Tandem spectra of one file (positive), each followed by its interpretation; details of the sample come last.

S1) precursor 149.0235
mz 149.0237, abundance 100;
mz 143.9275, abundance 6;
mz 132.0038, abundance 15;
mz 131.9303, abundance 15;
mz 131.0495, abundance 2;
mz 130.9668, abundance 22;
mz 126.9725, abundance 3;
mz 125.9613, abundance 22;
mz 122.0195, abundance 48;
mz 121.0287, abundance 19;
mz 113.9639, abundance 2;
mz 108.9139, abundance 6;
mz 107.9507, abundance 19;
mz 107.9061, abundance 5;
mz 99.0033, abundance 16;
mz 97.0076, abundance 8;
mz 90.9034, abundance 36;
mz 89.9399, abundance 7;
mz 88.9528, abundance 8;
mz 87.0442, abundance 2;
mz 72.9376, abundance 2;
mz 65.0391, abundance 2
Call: Ion formula probably C8H5O3+. A better scan would help confirm this. Some main peaks are unassigned, so the spectrum may be mixed. Retention time: 1.5 min.

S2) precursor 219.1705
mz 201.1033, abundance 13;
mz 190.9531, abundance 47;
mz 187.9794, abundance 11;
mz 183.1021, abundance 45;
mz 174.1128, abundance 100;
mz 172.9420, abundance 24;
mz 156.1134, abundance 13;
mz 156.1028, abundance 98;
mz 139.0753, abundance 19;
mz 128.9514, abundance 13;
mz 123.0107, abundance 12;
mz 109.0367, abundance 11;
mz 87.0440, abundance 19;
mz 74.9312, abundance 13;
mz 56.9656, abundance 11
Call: Composition C10H23N2O3+; not identified further. A better scan would help confirm this. Retention time: 1.5 min.

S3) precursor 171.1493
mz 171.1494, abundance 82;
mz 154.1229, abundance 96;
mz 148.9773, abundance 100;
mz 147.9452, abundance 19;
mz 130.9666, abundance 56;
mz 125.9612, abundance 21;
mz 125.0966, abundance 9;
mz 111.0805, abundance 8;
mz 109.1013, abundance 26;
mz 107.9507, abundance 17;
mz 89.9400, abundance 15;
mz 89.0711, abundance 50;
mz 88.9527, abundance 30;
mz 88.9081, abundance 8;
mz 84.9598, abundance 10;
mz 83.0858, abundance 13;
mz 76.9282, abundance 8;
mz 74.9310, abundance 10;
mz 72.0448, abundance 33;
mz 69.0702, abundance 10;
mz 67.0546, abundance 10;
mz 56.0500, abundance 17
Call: C9H19N2O+; most likely C9H18N2O as [M+H]+. No structure assigned. Retention time: 1.5 min.

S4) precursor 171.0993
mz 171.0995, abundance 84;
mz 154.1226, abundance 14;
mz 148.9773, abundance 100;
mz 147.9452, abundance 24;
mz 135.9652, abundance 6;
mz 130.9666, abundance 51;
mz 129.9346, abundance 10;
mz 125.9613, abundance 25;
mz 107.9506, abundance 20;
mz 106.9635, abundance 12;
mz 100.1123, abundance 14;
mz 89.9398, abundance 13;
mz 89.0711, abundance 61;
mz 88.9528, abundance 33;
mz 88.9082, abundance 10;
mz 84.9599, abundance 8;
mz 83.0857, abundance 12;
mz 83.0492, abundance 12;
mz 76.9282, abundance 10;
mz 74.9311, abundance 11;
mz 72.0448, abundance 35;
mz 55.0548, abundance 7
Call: Composition C7H16NaO3+; not identified further. Another ion of the same compound would help confirm this. Some main peaks are unassigned, so the spectrum may be mixed. Retention time: 1.5 min.

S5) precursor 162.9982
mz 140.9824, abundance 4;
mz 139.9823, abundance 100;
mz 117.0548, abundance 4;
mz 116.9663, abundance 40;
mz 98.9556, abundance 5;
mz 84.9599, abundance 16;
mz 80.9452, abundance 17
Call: Likely inorganic or metal-containing ion. Confidence 0.80. Retention time: 1.5 min.

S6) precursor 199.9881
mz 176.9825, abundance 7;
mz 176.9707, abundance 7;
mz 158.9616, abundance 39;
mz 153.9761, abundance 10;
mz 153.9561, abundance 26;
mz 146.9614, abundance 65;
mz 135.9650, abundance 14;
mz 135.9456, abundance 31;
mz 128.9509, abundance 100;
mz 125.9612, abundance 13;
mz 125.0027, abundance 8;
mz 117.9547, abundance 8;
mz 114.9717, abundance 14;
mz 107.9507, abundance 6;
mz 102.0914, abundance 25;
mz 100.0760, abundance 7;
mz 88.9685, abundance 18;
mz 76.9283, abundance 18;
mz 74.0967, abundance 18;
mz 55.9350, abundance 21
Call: Likely inorganic or metal-containing ion. Confidence 0.80. Retention time: 1.5 min.

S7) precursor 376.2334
mz 376.2340, abundance 37, ann precursor;
mz 123.1173, abundance 18, ann C9H15+;
mz 102.0916, abundance 100, ann C5H12NO+
Call: Ion formula probably C18H34NO7+. Confidence 0.58. Retention time: 1.5 min.

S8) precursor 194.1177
mz 194.1178, abundance 100, ann precursor;
mz 136.0476, abundance 2;
mz 135.0442, abundance 52, ann C8H7O2+ (C3H9N lost);
mz 107.0493, abundance 2, ann C7H7O+ (C4H9NO lost);
mz 89.0597, abundance 2;
mz 58.0656, abundance 17, ann C3H8N+
Call: C11H16NO2+; most likely C11H16NO2 as [M]+. No structure assigned. Confidence 0.88. Retention time: 1.5 min.
Structure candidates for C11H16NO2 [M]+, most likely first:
- (4-carboxyphenyl)methyl-trimethylazanium, C[N+](C)(C)Cc1ccc(C(=O)O)cc1: 0.57
- (3-carboxyphenyl)methyl-trimethylazanium, C[N+](C)(C)Cc1cccc(C(=O)O)c1: 0.06
- none of these: 0.37

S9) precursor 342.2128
mz 342.2148, abundance 7, ann precursor;
mz 315.2417, abundance 8;
mz 307.7495, abundance 7;
mz 297.1533, abundance 77, ann C12H25O8+ (C2H7N lost);
mz 290.9412, abundance 6;
mz 289.8391, abundance 8;
mz 279.1451, abundance 10, ann C12H23O7+ (C2H9NO lost);
mz 269.1588, abundance 10, ann C11H25O7+ (C3H7NO lost);
mz 251.1488, abundance 10, ann C11H23O6+ (C3H9NO2 lost);
mz 235.9311, abundance 6;
mz 202.8714, abundance 7;
mz 177.1122, abundance 11, ann C8H17O4+;
mz 175.0972, abundance 14, ann C8H15O4+;
mz 147.0652, abundance 7, ann C6H11O4+;
mz 133.0862, abundance 41, ann C6H13O3+;
mz 131.0705, abundance 33, ann C6H11O3+;
mz 103.0391, abundance 100, ann C4H7O3+;
mz 97.1156, abundance 5;
mz 89.0597, abundance 70, ann C4H9O2+;
mz 87.0443, abundance 27, ann C4H7O2+;
mz 51.9607, abundance 5
Call: [M+NH4]+ of C14H28O8; a weak lead is CCOC(=O)COCCOCCOCCOCCOCCO or something close to it. Confidence 0.51. Retention time: 1.5 min.
Structure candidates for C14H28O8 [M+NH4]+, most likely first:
- CCOC(=O)COCCOCCOCCOCCOCCO: 0.42
- none of these: 0.58

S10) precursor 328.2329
mz 284.1790, abundance 5;
mz 283.1752, abundance 89, ann C12H27O7+ (C2H7N lost);
mz 247.1189, abundance 5;
mz 177.1127, abundance 24, ann C8H17O4+;
mz 133.0862, abundance 66, ann C6H13O3+;
mz 89.0599, abundance 100, ann C4H9O2+;
mz 84.9598, abundance 5
Call: [M+NH4]+ of C14H30O7; best candidate, uncertain: CCOCCOCCOCCOCCOCCOCCO. Class: Organooxygen compounds. Confidence 0.62. Retention time: 1.5 min.
Structure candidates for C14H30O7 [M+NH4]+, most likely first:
- CCOCCOCCOCCOCCOCCOCCO: 0.62
- none of these: 0.38

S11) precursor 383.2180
mz 383.2181, abundance 32, ann precursor;
mz 183.1130, abundance 100, ann C9H15N2O2+;
mz 143.0817, abundance 7, ann C6H11N2O2+;
mz 126.0552, abundance 14, ann C6H8NO2+;
mz 123.1170, abundance 20, ann C9H15+;
mz 81.0702, abundance 6, ann C6H9+
Call: Ion formula probably C19H31N2O6+. Confidence 0.65. Retention time: 1.5 min.
Structure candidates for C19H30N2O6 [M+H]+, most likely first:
- CC1(C)CC(OC(=O)CCC(=O)O)CC(C)(C)N1CCN1C(=O)CCC1=O (in silico): 0.14
- none of these: 0.86

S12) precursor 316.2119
mz 316.2120, abundance 100, ann precursor;
mz 217.1269, abundance 5;
mz 216.1235, abundance 88, ann C10H18NO4+;
mz 176.0920, abundance 23, ann C7H14NO4+;
mz 159.0655, abundance 22, ann C7H11O4+;
mz 123.1170, abundance 6, ann C9H15+;
mz 116.1071, abundance 5, ann C6H14NO+;
mz 115.0390, abundance 5, ann C5H7O3+;
mz 102.0914, abundance 6, ann C5H12NO+;
mz 99.0442, abundance 4, ann C5H7O2+;
mz 85.0649, abundance 5, ann C5H9O+;
mz 84.0810, abundance 5, ann C5H10N+;
mz 58.0657, abundance 4, ann C3H8N+
Call: [M+H]+ of C16H29NO5; best candidate, uncertain: COC(=O)CCC(=O)OCCN1C(C)(C)CC(O)CC1(C)C. Confidence 0.65. Retention time: 1.4 min.
Structure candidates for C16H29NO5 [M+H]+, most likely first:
- COC(=O)CCC(=O)OCCN1C(C)(C)CC(O)CC1(C)C: 0.65
- C=C(CC(=O)OC)OOCCN1C(C)(C)CC(O)CC1(C)C: 0.06
- COC(=O)CCC(=O)OCCN1C(C)(C)CCC(O)C1(C)C: 0.03
- none of these: 0.26

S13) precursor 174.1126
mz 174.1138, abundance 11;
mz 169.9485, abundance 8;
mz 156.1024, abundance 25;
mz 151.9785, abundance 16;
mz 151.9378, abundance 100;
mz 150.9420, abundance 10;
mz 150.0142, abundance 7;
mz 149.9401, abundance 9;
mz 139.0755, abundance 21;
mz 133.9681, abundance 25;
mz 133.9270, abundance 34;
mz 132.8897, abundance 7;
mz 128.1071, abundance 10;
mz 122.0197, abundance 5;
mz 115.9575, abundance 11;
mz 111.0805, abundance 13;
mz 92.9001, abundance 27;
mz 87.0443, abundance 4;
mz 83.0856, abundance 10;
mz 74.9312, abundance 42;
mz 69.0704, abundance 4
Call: Composition C8H16NO3+; not identified further. A better scan would help confirm this. Some main peaks are unassigned, so the spectrum may be mixed. Retention time: 1.5 min.

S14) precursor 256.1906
mz 256.1903, abundance 69, ann precursor;
mz 250.9401, abundance 5;
mz 250.8889, abundance 23;
mz 239.1514, abundance 5;
mz 232.9286, abundance 8;
mz 232.8791, abundance 29;
mz 204.9337, abundance 6;
mz 181.0857, abundance 4;
mz 176.9388, abundance 6;
mz 128.1076, abundance 5, ann C7H14NO+;
mz 123.1167, abundance 20, ann C9H15+;
mz 102.0915, abundance 100, ann C5H12NO+;
mz 84.9599, abundance 26
Call: Ion formula probably C14H26NO3+. Confidence 0.73. Retention time: 1.5 min.
Structure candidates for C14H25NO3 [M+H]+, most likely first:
- (1-ethoxy-2,2,6,6-tetramethylpiperidin-4-yl) prop-2-enoate, C=CC(=O)OC1CC(C)(C)N(OCC)C(C)(C)C1: 0.15
- 2-(1,9-dioxaspiro[5.5]undecan-4-yloxymethyl)pyrrolidine, C1CNC(COC2CCOC3(CCOCC3)C2)C1: 0.04
- none of these: 0.81

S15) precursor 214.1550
mz 171.1495, abundance 38, ann C9H19N2O+ (HNCO lost);
mz 155.1265, abundance 5;
mz 154.1229, abundance 100, ann C9H16NO+ (CH4N2O lost);
mz 149.9406, abundance 19;
mz 137.0963, abundance 9, ann C9H13O+ (CH7N3O lost);
mz 132.8897, abundance 4;
mz 131.9301, abundance 6;
mz 109.1013, abundance 11, ann C8H13+;
mz 69.0703, abundance 5, ann C5H9+;
mz 56.0501, abundance 7, ann C3H6N+
Call: Ion formula probably C10H20N3O2+. Confidence 0.82. Retention time: 1.5 min.
Structure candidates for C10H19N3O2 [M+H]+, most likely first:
- 2-[1-(aminomethyl)cyclohexyl]-N-carbamoylacetamide, NCC1(CC(=O)NC(N)=O)CCCCC1: 0.12
- 6-[(4S,5R)-5-methyl-2-oxoimidazolidin-4-yl]hexanamide, CC1NC(=O)NC1CCCCCC(N)=O: 0.07
- none of these: 0.81

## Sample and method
Source given for the study: environmental samples
Acquired on: Q Exactive
Study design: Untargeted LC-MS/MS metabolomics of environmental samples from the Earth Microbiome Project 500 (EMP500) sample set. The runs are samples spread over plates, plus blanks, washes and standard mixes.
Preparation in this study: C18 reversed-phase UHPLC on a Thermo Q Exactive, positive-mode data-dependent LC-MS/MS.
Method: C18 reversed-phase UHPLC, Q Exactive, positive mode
Project: EMP 500 Metabolomics
